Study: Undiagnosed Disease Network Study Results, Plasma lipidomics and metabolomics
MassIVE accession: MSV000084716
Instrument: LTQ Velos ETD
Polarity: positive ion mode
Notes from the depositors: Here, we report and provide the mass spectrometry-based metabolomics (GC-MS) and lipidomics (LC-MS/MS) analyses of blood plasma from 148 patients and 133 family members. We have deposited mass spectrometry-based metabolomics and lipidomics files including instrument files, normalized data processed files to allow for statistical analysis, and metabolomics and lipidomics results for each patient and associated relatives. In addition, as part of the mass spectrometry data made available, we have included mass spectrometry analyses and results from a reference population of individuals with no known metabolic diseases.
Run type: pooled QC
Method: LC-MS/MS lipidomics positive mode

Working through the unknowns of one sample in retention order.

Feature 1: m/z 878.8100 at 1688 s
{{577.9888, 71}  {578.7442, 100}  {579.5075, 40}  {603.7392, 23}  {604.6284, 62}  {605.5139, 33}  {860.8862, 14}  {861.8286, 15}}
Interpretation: Tentative composition C55H106NO6+. What was isolated is the M+2 isotope of that ion.

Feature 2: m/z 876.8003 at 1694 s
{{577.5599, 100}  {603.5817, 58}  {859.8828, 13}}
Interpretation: Ion formula C55H106NO6+; adduct and structure open. This scan alone may not settle the call.

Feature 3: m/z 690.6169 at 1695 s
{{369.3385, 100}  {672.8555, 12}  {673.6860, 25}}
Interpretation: Tentative composition C47H80NO2+. This scan alone may not settle the call.
Annotated peaks: 369.3385 C26H43N+•

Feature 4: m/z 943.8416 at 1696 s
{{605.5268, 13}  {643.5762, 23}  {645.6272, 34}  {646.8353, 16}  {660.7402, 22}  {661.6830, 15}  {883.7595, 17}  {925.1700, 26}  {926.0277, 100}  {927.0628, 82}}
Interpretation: Tentative composition C59H111N2O6+. This ion alone may not settle the call.

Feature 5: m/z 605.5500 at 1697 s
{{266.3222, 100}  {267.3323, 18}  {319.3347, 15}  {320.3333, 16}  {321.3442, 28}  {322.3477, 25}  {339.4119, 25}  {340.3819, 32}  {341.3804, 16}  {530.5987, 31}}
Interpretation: Ion formula C39H73O4+; adduct and structure open. This scan alone may not settle the call.

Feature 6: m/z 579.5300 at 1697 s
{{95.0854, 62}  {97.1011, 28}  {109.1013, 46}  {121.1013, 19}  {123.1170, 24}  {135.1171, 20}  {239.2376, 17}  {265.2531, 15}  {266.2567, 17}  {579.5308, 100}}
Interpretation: Small ions: 135.1171 C10H15+, 123.1170 C9H15+, 121.1013 C9H13+, 109.1013 C8H13+, 97.1011 C7H13+, 95.0854 C7H11+.

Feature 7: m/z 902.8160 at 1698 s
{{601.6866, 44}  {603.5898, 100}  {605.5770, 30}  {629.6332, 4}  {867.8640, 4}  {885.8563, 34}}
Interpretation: Tentative composition C57H108NO6+.

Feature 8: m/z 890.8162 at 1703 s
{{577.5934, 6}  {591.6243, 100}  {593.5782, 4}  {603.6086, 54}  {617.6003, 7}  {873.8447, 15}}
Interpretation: Ion formula C56H108NO6+; adduct and structure open. This scan alone may not settle the call.

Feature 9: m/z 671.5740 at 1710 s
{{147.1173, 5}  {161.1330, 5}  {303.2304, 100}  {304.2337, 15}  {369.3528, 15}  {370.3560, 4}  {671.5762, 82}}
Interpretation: A weak lead: CE 18:2, C45H76O2, [M+Na]+.
Annotated peaks: 671.5762 C45H76NaO2+ (precursor); 369.3528 C27H45+; 303.2304 C18H32NaO2+; 161.1330 C12H17+; 147.1173 C11H15+

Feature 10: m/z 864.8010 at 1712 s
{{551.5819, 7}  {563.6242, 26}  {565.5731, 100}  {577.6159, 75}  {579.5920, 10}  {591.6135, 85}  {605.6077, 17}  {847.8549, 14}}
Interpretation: Ion formula C54H106NO6+; adduct and structure open. This scan alone may not settle the call.

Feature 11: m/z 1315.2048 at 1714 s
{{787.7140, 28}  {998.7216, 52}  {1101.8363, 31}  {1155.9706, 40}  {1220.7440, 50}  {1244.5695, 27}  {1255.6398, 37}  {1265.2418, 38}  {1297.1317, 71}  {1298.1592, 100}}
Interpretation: Tentative composition C90H156NO4+. This ion alone may not settle the call.

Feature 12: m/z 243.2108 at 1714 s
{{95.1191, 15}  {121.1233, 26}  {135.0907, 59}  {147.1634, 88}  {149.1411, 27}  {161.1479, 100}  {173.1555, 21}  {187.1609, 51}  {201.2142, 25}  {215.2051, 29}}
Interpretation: Ion formula C18H27+; adduct and structure open. This scan alone may not settle the call. Much of the strong signal is not assigned to this ion.

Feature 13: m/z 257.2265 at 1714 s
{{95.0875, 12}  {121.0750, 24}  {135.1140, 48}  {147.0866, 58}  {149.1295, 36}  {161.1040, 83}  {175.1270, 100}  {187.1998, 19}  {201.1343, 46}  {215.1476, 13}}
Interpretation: Ion formula C19H29+; adduct and structure open. This scan alone may not settle the call. Much of the strong signal is not assigned to this ion.

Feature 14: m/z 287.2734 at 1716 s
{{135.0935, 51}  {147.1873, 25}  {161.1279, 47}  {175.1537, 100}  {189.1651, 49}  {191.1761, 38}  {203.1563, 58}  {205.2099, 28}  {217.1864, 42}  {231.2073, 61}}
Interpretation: Ion formula C21H35+; adduct and structure open. This scan alone may not settle the call. Much of the strong signal is not assigned to this ion.

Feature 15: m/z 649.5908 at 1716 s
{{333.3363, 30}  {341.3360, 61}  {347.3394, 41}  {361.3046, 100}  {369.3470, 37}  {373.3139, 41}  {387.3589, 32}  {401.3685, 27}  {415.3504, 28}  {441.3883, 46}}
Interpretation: Tentative composition C45H77O2+. Much of the strong signal is not assigned to this ion.
